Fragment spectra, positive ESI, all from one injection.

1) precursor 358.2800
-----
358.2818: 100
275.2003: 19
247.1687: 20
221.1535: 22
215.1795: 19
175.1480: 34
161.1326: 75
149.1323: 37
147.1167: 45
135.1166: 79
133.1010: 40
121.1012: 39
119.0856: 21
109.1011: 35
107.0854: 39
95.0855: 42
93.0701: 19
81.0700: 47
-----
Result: Fragments with one fitting formula: 149.1323 C11H17+, 147.1167 C11H15+, 135.1166 C10H15+, 133.1010 C10H13+, 121.1012 C9H13+, 119.0856 C9H11+, 109.1011 C8H13+, 107.0854 C8H11+, 95.0855 C7H11+, 93.0701 C7H9+, 81.0700 C6H9+. Observed at 5.0 min.

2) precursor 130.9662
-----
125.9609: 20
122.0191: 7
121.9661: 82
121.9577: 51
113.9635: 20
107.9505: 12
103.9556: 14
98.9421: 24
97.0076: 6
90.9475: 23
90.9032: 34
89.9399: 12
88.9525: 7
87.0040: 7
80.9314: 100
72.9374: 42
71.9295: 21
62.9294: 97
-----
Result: Likely inorganic or metal-containing ion. Estimated probability 0.80. Observed at 5.0 min.

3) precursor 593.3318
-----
547.4264: 7
347.1589: 8 (C18H23N2O5+)
303.1702: 11 (C17H23N2O3+)
299.1762: 26 (C18H23N2O2+)
298.1121: 9
276.1858: 7
269.9917: 7
259.1797: 10 (C16H23N2O+)
222.7439: 7
180.1016: 100 (C10H14NO2+)
136.1122: 32 (C9H14N+)
131.1634: 7
112.9345: 7
-----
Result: Tentatively Urobilinogen, CCC1=C(C)C(Cc2[nH]c(Cc3[nH]c(CC4NC(=O)C(C)=C4CC)c(C)c3CCC(=O)O)c(CCC(=O)O)c2C)NC1=O (C33H44N4O6, [M+H]+). Likely class: Tetrapyrroles and derivatives. Estimated probability 0.58. Observed at 5.0 min.
Structure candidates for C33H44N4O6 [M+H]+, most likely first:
  58% Urobilinogen, CCC1=C(C)C(Cc2[nH]c(Cc3[nH]c(CC4NC(=O)C(C)=C4CC)c(C)c3CCC(=O)O)c(CCC(=O)O)c2C)NC1=O
  8% CCC1=C(C)C(Cc2[nH]c(Cc3[nH]c(CC4NC(=O)C(CC)=C4C)c(C)c3CCC(=O)O)c(CCC(=O)O)c2C)NC1=O
  34% none of these

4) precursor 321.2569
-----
321.2575: 100 (C24H33+ precursor)
265.1960: 8 (C20H25+ (loss of C4H8))
251.1794: 3 (C19H23+ (loss of C5H10))
239.1797: 4 (C18H23+ (loss of C6H10))
225.1634: 6 (C17H21+ (loss of C7H12))
213.1643: 3 (C16H21+)
211.1484: 11 (C16H19+)
173.1329: 3 (C13H17+)
171.1174: 2 (C13H15+)
159.1170: 10 (C12H15+)
145.1011: 6 (C11H13+)
131.0855: 3 (C10H11+)
109.1013: 3 (C8H13+)
107.0854: 6 (C8H11+)
105.0698: 2 (C8H9+)
95.0855: 7 (C7H11+)
81.0701: 8 (C6H9+)
69.0703: 3 (C5H9+)
-----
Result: Best ion formula, uncertain: C24H33+. This scan alone may not settle the call. Estimated probability 0.74. Observed at 5.1 min.

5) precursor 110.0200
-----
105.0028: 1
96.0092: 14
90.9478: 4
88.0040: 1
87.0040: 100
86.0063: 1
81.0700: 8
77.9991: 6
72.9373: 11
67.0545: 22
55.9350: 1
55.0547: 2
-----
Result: Likely magnesium adduct ion: MgC2H4N3O+. This scan alone may not settle the call. Estimated probability 0.90. Observed at 5.1 min.

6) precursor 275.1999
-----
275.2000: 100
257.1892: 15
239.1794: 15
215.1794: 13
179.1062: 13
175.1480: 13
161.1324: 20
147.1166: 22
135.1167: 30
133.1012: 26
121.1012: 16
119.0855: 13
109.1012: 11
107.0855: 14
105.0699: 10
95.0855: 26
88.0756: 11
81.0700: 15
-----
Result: Precursor loses H2O to 257.1892, 2 H2O to 239.1794, C2H4O2 to 215.1794. Fragments with one fitting formula: 161.1324 C12H17+, 147.1166 C11H15+, 135.1167 C10H15+, 133.1012 C10H13+, 121.1012 C9H13+, 119.0855 C9H11+, 109.1012 C8H13+, 107.0855 C8H11+, 105.0699 C8H9+, 95.0855 C7H11+, 81.0700 C6H9+. Observed at 5.1 min.

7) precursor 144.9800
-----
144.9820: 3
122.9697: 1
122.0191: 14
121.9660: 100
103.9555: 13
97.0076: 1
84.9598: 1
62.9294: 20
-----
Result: Likely inorganic or metal-containing ion. Estimated probability 0.80. Observed at 5.1 min.

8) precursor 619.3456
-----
619.3431: 2 (C33H48N4NaO6+ precursor)
328.1713: 1
327.1672: 19
316.1704: 10
315.1671: 100
313.1520: 2
203.0870: 6
202.0836: 92 (C10H13NNaO2+)
184.0734: 3
148.0732: 21 (C7H11NNaO+)
-----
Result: Likely Stercobilinogen, CCC1C(=O)NC(Cc2[nH]c(Cc3[nH]c(CC4NC(=O)C(C)C4CC)c(C)c3CCC(=O)O)c(CCC(=O)O)c2C)C1C (C33H48N4O6, [M+Na]+). Estimated probability 0.77. Observed at 5.2 min.
Structure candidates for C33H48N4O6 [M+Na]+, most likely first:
  77% Stercobilinogen, CCC1C(=O)NC(Cc2[nH]c(Cc3[nH]c(CC4NC(=O)C(C)C4CC)c(C)c3CCC(=O)O)c(CCC(=O)O)c2C)C1C
  23% none of these

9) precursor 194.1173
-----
194.1174: 100 (C11H16NO2+ precursor)
177.1271: 2
148.9772: 2
136.0470: 2
135.1168: 6 (C10H15+ (loss of CHNO2))
135.0439: 60 (C8H7O2+ (loss of C3H9N))
133.1011: 1
130.9889: 5
129.9788: 5
112.9784: 2
112.9666: 2
111.9846: 1
111.9683: 8
109.9585: 2
107.0491: 2
93.0698: 1
71.9521: 15
58.0656: 18 (C3H8N+)
-----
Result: Ion C11H16NO2+, likely [M]+ of C11H16NO2; structure open. Estimated probability 0.80. Observed at 5.2 min.
Structure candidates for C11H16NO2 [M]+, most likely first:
  48% (4-carboxyphenyl)methyl-trimethylazanium, C[N+](C)(C)Cc1ccc(C(=O)O)cc1
  3% (3-carboxyphenyl)methyl-trimethylazanium, C[N+](C)(C)Cc1cccc(C(=O)O)c1
  49% none of these

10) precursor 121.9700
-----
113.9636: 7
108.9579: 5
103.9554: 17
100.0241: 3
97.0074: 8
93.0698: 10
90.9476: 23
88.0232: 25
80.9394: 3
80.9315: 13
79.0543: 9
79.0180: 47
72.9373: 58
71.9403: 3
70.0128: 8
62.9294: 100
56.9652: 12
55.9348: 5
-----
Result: Likely inorganic or metal-containing ion. Estimated probability 0.80. Observed at 5.2 min.

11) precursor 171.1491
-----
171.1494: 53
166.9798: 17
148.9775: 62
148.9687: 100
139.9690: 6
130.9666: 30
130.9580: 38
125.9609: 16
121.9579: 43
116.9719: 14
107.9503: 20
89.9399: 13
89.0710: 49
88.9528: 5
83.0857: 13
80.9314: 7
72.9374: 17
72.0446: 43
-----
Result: Ion C9H19N2O+, likely [M+H]+ of C9H18N2O; structure open. Much of the strong signal is not assigned to this ion. Observed at 5.3 min.

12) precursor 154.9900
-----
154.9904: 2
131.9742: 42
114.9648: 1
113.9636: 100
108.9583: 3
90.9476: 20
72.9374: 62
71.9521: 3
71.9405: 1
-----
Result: Likely inorganic or metal-containing ion. Estimated probability 0.80. Observed at 5.3 min.

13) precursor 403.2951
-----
403.2952: 100 (C24H39N2O3+ precursor)
387.1867: 7
329.9792: 7
273.1870: 13
266.1592: 6
189.0919: 6 (C12H13O2+)
175.0758: 13 (C11H11O2+)
147.0804: 14 (C10H11O+)
131.1182: 14 (C6H15N2O+)
114.0918: 42 (C6H12NO+)
81.0703: 6 (C6H9+)
76.1040: 5
70.0657: 6 (C4H8N+)
66.9286: 6
66.0788: 6
-----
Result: Ion C24H39N2O3+, likely [M+H]+ of C24H38N2O3; structure open. Estimated probability 0.76. Observed at 5.4 min.
Structure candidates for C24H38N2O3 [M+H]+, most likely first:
  10% CCCOc1cc(C)c2c(c1C)CC(C(C)C(=O)NCCN1CCOCC1)CC2
  90% none of these

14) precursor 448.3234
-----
448.3253: 33 (C27H46NO2S+ precursor)
430.3151: 21 (C27H44NOS+ (loss of H2O))
339.2672: 13 (C24H35O+)
241.9423: 3
217.0904: 3
215.1792: 4
211.1482: 4
159.1169: 5 (C12H15+)
135.1171: 5 (C10H15+)
107.0849: 4
92.0528: 30 (C3H10NS+)
75.0265: 100 (C3H7S+)
-----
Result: Best ion formula, uncertain: C27H46NO2S+. Estimated probability 0.58. Observed at 5.4 min.
Structure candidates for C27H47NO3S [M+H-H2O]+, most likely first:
  41% CSCCNC(=O)CCC(C)C1CCC2C3C(O)CC4CC(O)CCC4(C)C3CCC12C
  5% CSCCNC(=O)CCC(C)C1CCC2C3CCC4CC(O)CCC4(C)C3CC(O)C12C
  54% none of these

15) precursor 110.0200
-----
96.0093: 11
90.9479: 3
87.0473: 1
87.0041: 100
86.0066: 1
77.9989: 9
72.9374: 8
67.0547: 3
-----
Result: Likely magnesium adduct ion: MgC2H4N3O+. This scan alone may not settle the call. Estimated probability 0.90. Observed at 5.5 min.

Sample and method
Species: Rattus
Acquired on: Q Exactive
Preparation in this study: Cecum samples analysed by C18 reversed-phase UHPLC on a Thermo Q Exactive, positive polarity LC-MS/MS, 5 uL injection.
Material: cecum
Method: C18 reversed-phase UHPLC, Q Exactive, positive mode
Project: SEED - Rat Cecum
Keywords: SEED, CMI, rat, cecum
